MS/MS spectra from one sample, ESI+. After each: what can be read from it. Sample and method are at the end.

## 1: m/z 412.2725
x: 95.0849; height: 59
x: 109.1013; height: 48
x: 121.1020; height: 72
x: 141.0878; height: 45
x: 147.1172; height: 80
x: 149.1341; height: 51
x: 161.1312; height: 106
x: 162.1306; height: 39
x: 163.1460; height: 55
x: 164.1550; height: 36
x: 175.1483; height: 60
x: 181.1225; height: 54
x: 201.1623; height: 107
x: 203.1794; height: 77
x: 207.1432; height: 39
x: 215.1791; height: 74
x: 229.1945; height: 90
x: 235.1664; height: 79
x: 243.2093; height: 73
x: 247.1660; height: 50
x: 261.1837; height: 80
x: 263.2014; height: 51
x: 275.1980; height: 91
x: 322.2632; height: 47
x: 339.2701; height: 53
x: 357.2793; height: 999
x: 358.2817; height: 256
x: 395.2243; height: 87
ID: Small ions: 147.1172 C11H15+, 121.1020 C9H13+, 95.0849 C7H11+. Observed at 5.9 min.

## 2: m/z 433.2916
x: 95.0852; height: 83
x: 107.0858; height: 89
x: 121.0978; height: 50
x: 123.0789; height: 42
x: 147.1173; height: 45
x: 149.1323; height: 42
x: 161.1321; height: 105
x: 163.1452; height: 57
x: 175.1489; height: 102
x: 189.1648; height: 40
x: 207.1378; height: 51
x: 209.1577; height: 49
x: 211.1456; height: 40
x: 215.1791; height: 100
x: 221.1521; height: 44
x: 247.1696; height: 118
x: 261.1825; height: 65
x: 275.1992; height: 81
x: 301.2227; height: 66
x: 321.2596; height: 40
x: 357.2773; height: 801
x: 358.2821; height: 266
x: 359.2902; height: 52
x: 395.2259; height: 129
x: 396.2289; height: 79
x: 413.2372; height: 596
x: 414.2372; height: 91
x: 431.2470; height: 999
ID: The ion is C24H42NaO5+. Another ion of the same compound would help confirm this. Some main peaks are unassigned, so the spectrum may be mixed. Observed at 6.0 min.

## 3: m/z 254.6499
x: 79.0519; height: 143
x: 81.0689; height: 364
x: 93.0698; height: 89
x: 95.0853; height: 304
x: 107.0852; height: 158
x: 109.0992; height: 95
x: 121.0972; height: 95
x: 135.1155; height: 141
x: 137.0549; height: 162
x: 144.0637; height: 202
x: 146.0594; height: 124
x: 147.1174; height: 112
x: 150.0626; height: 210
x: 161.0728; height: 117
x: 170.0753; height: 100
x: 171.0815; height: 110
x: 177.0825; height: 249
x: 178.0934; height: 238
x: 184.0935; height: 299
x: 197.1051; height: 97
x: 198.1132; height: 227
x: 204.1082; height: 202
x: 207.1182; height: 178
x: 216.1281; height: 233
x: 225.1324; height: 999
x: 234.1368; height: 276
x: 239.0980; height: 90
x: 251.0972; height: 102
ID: No confident match or formula. Observed at 6.0 min.

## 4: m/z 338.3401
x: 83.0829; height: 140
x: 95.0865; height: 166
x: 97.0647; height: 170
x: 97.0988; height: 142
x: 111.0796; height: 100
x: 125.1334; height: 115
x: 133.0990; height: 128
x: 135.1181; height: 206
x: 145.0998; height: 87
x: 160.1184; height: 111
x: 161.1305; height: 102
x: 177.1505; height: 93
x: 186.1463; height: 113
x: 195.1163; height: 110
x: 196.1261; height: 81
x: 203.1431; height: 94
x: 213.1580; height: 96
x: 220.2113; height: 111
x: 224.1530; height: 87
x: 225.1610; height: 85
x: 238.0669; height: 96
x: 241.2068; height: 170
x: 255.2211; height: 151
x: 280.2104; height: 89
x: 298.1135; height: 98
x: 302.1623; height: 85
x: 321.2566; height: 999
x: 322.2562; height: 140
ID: The ion is C22H44NO+. This scan alone may not settle the call. Some main peaks are unassigned, so the spectrum may be mixed. Observed at 6.0 min.

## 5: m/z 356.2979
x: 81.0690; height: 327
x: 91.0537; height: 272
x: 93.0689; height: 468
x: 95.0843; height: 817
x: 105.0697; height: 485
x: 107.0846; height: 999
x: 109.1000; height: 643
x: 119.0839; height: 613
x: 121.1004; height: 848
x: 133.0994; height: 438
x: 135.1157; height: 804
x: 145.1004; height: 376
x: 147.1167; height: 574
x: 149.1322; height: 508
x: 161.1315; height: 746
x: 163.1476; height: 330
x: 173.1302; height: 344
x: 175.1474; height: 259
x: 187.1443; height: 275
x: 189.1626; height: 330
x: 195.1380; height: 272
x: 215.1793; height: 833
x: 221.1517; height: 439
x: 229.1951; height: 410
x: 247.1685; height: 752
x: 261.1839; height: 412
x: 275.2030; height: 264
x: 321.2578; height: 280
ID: Formula candidates: C21H42NOS+ (score 0.19, explains 45%). Small ions: 149.1322 C11H17+, 147.1167 C11H15+, 145.1004 C11H13+, 121.1004 C9H13+, 107.0846 C8H11+, 105.0697 C8H9+, 93.0689 C7H9+, 91.0537 C7H7+, 81.0690 C6H9+. Often a marker: 91.0537 (benzyl or tropylium); isomers are possible. Observed at 6.0 min.

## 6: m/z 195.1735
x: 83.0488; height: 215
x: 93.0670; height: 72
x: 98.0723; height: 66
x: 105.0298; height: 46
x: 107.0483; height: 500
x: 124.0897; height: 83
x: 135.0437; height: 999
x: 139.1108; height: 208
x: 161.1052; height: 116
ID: C13H23O+; most likely C13H22O as [M+H]+. No structure assigned. Some main peaks are unassigned, so the spectrum may be mixed. Observed at 6.2 min.

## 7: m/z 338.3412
x: 79.0534; height: 114; ion: C6H7+
x: 81.0690; height: 670; ion: C6H9+
x: 83.0853; height: 794; ion: C6H11+
x: 85.0628; height: 127
x: 85.0988; height: 259
x: 86.0611; height: 153
x: 93.0682; height: 305
x: 95.0841; height: 475
x: 97.0648; height: 417; ion: C6H9O+
x: 97.1005; height: 999; ion: C7H13+
x: 100.0744; height: 332
x: 107.0848; height: 426; ion: C8H11+
x: 109.1002; height: 192; ion: C8H13+
x: 111.0784; height: 312
x: 111.1146; height: 135
x: 114.0894; height: 271
x: 121.1003; height: 464; ion: C9H13+
x: 123.1158; height: 166
x: 125.1325; height: 124; ion: C9H17+
x: 128.1057; height: 162
x: 135.1159; height: 353; ion: C10H15+
x: 149.1324; height: 205; ion: C11H17+
x: 153.1279; height: 129; ion: C10H17O+
x: 156.1361; height: 161
x: 296.3303; height: 161; ion: C20H42N+ (C2H2O lost)
x: 303.3003; height: 132
x: 321.3108; height: 155
x: 338.3402; height: 235; ion: C22H44NO+ precursor
ID: C22H44NO+; most likely C22H43NO as [M+H]+. No structure assigned. Likely class: Fatty Acyls. Confidence 0.95. Observed at 6.4 min.

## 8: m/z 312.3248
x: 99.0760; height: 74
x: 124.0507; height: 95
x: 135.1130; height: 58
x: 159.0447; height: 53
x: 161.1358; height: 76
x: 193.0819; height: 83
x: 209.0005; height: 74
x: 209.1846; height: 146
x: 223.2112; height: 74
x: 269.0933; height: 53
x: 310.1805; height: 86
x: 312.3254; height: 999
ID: Ion formula probably C20H42NO+. This scan alone may not settle the call. Observed at 6.4 min.

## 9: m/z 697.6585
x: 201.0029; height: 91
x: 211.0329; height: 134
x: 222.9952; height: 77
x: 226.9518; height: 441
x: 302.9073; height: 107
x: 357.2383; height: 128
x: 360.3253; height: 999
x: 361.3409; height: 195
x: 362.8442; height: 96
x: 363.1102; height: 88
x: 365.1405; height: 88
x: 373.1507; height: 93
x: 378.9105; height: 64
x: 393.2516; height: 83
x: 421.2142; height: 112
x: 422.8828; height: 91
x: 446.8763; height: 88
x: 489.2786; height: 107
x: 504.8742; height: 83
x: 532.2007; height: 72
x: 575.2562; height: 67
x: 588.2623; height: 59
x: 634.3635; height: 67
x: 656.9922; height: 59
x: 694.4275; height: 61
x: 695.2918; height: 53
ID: The ion is C44H86N2NaO2+. This scan alone may not settle the call. Observed at 6.5 min.

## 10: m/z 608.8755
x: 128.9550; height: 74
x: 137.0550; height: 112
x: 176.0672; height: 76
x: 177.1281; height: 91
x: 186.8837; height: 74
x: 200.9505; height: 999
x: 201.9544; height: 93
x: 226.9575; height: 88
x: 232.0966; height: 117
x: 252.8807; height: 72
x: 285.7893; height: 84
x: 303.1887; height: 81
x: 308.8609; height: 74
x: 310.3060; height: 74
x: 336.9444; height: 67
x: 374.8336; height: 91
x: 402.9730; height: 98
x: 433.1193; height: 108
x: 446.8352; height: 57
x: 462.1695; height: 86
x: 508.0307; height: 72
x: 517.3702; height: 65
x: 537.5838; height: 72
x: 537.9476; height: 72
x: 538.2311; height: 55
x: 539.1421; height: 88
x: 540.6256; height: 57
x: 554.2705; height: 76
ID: Likely inorganic or metal-containing ion. This scan alone may not settle the call. Confidence 0.78. Observed at 6.5 min.

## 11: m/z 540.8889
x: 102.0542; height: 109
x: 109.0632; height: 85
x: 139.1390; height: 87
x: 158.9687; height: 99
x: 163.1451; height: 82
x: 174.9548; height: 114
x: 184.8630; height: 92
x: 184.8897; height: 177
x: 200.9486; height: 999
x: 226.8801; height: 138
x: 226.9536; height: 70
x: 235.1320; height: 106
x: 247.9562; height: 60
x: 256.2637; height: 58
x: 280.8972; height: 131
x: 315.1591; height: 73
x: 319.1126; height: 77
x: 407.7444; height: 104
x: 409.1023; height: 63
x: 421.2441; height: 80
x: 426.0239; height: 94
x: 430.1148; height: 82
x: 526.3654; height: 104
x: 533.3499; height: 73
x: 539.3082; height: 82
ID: Likely inorganic or metal-containing ion. This scan alone may not settle the call. Confidence 0.77. Observed at 6.5 min.

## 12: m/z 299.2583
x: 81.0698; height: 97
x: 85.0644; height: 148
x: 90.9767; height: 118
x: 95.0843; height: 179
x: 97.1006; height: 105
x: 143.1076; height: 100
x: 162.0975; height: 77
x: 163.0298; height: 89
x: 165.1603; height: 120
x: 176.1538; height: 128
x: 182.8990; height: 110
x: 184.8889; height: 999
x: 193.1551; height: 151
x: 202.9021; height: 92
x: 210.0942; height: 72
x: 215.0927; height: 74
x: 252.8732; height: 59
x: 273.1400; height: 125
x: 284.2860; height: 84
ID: C18H35O3+; most likely C18H34O3 as [M+H]+. No structure assigned. Some main peaks are unassigned, so the spectrum may be mixed. Observed at 6.7 min.

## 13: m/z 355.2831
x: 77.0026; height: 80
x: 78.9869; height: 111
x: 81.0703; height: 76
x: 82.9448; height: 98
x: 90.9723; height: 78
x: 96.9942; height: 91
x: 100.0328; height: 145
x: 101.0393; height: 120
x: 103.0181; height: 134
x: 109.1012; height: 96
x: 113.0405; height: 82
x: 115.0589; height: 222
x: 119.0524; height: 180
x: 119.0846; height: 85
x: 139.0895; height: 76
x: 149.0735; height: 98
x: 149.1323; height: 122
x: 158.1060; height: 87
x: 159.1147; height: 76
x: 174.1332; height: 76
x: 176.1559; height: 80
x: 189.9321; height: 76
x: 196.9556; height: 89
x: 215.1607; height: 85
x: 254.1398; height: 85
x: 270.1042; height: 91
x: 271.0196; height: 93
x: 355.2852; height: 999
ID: Ion formula probably C21H39O4+. This scan alone may not settle the call. Observed at 6.7 min.

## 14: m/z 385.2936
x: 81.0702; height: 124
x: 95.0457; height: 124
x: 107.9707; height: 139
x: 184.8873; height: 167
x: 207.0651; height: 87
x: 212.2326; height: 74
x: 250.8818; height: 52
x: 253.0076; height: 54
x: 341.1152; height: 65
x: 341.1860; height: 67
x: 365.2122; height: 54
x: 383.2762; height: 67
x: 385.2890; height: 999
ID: Likely siloxane background ion. This scan alone may not settle the call. Confidence 0.89. Observed at 6.7 min.

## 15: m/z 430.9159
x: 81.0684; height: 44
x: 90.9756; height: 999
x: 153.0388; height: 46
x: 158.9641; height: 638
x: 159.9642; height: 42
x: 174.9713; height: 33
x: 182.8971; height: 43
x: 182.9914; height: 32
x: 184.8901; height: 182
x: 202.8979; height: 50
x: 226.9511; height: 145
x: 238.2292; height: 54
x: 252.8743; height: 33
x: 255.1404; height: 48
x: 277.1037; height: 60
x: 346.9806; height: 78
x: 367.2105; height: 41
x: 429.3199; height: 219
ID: Reads as salt cluster ion (C6H6O12Na7+). Confidence 0.84. Observed at 6.8 min.

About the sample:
Sample origin: Selenomonas noxia
Acquired on: maXis
Study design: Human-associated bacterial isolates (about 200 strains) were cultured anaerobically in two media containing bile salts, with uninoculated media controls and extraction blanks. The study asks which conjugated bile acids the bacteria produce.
Extract: methanol
Material: bacterial culture
Method: polar C18 reverse phase, positive ESI, maXis Q-ToF
Strain: Selenomonas noxia F0398
Medium: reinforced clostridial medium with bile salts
Time: 72 h anaerobic incubation
Dataset: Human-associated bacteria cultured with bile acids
